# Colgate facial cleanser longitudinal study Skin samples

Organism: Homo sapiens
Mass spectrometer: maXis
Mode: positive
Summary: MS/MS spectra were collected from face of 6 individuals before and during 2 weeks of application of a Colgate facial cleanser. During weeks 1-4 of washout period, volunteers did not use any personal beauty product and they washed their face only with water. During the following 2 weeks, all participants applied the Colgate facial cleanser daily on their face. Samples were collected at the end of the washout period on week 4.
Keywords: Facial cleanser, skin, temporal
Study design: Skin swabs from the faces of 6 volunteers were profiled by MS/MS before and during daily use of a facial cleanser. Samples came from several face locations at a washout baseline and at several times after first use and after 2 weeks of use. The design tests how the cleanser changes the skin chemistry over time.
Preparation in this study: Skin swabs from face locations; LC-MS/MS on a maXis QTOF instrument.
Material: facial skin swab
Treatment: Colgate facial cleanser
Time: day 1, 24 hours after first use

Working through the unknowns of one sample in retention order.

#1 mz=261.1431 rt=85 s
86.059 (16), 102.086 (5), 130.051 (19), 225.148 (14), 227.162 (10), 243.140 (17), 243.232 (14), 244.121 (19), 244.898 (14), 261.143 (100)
The ion is C11H21N2O5+. This scan alone may not settle the call.

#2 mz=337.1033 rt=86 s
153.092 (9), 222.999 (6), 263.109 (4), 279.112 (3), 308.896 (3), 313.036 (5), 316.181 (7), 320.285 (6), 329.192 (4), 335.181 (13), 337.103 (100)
The ion is C18H18NaO5+. Another ion of the same compound would help confirm this.

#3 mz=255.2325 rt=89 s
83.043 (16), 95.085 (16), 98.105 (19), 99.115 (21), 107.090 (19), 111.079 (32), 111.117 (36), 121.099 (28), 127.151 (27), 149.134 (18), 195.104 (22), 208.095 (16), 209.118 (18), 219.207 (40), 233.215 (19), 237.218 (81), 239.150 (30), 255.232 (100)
Likely formula C16H30O2 ([M+H]+, ion C16H31O2+). Some main peaks are unassigned, so the spectrum may be mixed.

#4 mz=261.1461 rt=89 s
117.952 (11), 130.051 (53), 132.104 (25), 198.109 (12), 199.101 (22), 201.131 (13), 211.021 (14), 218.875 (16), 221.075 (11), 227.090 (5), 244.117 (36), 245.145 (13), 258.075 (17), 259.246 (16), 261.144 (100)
The ion is C11H21N2O5+. This scan alone may not settle the call.

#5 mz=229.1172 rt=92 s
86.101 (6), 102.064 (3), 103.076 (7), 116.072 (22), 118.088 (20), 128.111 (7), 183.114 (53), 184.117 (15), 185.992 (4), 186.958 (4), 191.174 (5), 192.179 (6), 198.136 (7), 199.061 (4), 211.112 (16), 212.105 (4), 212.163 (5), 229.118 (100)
The ion is C10H17N2O4+. This scan alone may not settle the call.

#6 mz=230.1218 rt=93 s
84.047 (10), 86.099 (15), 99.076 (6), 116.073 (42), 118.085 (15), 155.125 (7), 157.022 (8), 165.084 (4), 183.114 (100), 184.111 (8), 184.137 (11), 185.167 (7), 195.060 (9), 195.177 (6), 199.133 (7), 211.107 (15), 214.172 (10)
Likely formula C10H16N2O4 ([M+H]+, ion C10H17N2O4+). Class: Carboxylic acids and derivatives. The selected precursor is its M+1 isotope peak.

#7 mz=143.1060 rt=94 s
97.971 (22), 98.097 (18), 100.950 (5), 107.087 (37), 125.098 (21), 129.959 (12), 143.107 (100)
Best ion formula, uncertain: C8H15O2+. This scan alone may not settle the call.

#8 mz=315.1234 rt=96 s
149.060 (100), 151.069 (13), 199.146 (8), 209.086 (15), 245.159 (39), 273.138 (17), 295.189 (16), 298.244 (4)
Tentatively Diethylene glycol dibenzoate, O=C(OCCOCCOC(=O)c1ccccc1)c1ccccc1 (C18H18O5, [M+H]+). This scan alone may not settle the call.
Ranked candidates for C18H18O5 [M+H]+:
Diethylene glycol dibenzoate, O=C(OCCOCCOC(=O)c1ccccc1)c1ccccc1: 0.64
not listed: 0.36
Peaks:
m/z 149.060 C9H9O2+

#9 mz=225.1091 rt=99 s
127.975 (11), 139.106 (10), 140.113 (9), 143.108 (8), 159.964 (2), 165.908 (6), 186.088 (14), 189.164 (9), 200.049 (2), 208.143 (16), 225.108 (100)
The ion is C10H18NaO4+. This scan alone may not settle the call.

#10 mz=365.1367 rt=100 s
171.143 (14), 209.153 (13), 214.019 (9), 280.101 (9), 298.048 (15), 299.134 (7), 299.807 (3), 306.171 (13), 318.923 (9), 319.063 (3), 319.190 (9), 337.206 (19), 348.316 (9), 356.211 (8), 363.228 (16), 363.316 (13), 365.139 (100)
Best ion formula, uncertain: C20H22NaO5+. Another ion of the same compound would help confirm this.

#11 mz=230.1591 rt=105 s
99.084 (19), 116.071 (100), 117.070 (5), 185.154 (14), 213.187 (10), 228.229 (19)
Not annotated.

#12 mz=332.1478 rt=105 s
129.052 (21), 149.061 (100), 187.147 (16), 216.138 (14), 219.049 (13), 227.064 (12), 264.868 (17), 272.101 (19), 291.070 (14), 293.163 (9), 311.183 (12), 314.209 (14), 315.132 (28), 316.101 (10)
Best ion formula, uncertain: C18H22NO5+. This scan alone may not settle the call. Some main peaks are unassigned, so the spectrum may be mixed.

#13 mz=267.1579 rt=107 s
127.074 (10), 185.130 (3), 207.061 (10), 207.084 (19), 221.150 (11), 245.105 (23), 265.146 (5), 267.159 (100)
Best ion formula, uncertain: C15H23O4+. This scan alone may not settle the call.

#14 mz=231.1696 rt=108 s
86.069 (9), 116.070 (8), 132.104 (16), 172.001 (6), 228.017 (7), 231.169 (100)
The ion is C11H23N2O3+. This scan alone may not settle the call.

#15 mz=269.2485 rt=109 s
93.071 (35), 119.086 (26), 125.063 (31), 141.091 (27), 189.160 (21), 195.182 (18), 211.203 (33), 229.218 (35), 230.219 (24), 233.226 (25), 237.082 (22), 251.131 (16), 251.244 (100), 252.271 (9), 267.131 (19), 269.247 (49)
Best ion formula, uncertain: C17H33O2+. This scan alone may not settle the call.

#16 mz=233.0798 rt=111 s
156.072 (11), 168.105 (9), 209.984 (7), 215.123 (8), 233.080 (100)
Best ion formula, uncertain: C11H14NaO4+. This scan alone may not settle the call.

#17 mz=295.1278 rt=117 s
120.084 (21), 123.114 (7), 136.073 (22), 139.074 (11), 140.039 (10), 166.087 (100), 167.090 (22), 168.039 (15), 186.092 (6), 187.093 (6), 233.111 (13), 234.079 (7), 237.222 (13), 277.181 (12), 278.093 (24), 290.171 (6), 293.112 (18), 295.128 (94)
Glutamylphenylalanine, NC(CCC(=O)NC(Cc1ccccc1)C(=O)O)C(=O)O or a close isomer (C14H18N2O5, [M+H]+).

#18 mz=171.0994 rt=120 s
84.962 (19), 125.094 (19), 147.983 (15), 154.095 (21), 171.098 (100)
Likely formula C7H16O3 ([M+Na]+, ion C7H16NaO3+). This scan alone may not settle the call.
Ranked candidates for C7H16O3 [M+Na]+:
1-ethoxy-2-(2-methoxyethoxy)ethane, CCOCCOCCOC: 0.33
3-(2-ethoxyethoxy)propan-1-ol, CCOCCOCCCO: 0.03
not listed: 0.64
Peaks:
m/z 171.098 C7H16NaO3+ (precursor)
m/z 125.094 C6H14NaO+ (CH2O2 lost)

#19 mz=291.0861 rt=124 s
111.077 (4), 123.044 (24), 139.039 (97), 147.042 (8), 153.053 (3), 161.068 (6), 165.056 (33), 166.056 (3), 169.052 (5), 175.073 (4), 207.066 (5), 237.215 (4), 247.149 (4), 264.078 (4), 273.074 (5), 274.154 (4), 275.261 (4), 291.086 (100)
Likely formula C15H14O6 ([M+H]+, ion C15H15O6+). This scan alone may not settle the call.
Ranked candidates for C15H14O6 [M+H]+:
epicatechin, Oc1cc(O)c2c(c1)OC(c1ccc(O)c(O)c1)C(O)C2: 0.19
3`,4,4`,5,7-Pentahydroxyflavan, Oc1cc(O)c2c(c1)OC(c1ccc(O)c(O)c1)CC2O: 0.03
O=C1C=CC(C2Oc3cc(O)cc(O)c3CC2O)CC1=O: 0.03
not listed: 0.75
Peaks:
m/z 291.086 C15H15O6+ (precursor)
m/z 273.074 C15H13O5+ (H2O lost)
m/z 207.066 C11H11O4+ (C4H4O2 lost)
m/z 139.039 C7H7O3+
m/z 123.044 C7H7O2+

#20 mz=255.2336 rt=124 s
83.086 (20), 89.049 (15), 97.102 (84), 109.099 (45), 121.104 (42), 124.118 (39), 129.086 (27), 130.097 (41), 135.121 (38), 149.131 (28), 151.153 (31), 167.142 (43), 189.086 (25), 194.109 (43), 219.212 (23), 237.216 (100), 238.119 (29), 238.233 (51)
Precursor loses 2 H2O to 219.212. By mass alone: 97.102 C7H13+, 83.086 C6H11+.

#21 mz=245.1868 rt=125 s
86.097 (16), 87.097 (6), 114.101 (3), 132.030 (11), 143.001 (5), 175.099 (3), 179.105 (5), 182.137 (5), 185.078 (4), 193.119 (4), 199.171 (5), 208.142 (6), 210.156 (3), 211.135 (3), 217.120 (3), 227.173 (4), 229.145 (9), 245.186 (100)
The ion is C12H25N2O3+. This scan alone may not settle the call.

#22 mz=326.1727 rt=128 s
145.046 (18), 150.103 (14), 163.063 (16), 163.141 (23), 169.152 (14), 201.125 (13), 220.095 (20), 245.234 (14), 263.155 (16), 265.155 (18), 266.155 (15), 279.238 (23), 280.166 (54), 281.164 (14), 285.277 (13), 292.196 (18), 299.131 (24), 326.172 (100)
Best ion formula, uncertain: C20H24NO3+. This scan alone may not settle the call.

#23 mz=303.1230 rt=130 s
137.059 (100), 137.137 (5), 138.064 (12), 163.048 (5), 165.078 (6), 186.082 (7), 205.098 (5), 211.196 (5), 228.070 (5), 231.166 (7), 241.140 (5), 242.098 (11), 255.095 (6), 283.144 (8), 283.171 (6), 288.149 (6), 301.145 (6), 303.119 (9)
Best ion formula, uncertain: C17H19O5+.
Peaks:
m/z 303.119 C17H19O5+ (precursor)
m/z 137.059 C8H9O2+

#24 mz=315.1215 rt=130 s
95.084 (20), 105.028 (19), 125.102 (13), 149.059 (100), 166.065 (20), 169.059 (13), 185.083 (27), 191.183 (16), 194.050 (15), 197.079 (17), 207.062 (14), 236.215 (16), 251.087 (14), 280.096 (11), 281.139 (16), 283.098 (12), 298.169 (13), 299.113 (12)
Best ion formula, uncertain: C18H19O5+. Some main peaks are unassigned, so the spectrum may be mixed.

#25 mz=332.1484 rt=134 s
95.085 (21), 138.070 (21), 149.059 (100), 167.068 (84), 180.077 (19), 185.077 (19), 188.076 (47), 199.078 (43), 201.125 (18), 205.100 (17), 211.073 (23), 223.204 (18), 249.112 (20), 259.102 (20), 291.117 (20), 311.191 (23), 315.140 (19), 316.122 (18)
Likely formula C18H21NO5 ([M+H]+, ion C18H22NO5+). Some main peaks are unassigned, so the spectrum may be mixed.
